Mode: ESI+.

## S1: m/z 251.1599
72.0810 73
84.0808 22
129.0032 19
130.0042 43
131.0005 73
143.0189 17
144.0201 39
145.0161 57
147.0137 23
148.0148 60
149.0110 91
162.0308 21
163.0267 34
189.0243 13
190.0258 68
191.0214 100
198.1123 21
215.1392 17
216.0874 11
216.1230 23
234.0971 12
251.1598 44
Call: Composition C10H23N2O5+; not identified further. A better scan would help confirm this. Some main peaks are unassigned, so the spectrum may be mixed. Retention time: 0.2 min.

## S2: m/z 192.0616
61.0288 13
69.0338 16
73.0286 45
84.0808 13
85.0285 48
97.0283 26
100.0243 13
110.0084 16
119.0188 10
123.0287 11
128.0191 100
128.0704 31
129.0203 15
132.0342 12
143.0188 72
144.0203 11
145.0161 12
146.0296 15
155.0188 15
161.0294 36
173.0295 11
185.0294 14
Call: Small ions: 85.0285 C4H5O2+, 84.0808 C5H10N+, 73.0286 C3H5O2+, 69.0338 C4H5O+, 61.0288 C2H5O2+. No confident formula. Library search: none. Retention time: 0.2 min.

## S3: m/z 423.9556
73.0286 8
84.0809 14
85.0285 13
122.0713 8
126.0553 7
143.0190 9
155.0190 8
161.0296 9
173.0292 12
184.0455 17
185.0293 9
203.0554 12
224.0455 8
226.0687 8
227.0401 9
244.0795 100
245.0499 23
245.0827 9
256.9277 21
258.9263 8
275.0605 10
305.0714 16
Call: Small ions: 126.0553 C6H8NO2+, 85.0285 C4H5O2+, 84.0809 C5H10N+, 73.0286 C3H5O2+. No confident formula. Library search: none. Retention time: 0.3 min.

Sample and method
Sample origin: Mus musculus
Instrument: Q Exactive
Study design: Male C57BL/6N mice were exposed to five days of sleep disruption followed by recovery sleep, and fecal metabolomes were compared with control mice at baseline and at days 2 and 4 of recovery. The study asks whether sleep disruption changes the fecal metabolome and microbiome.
Material: feces
Method: C18 UHPLC, Q Exactive, positive mode
Strain: C57BL/6N
Title: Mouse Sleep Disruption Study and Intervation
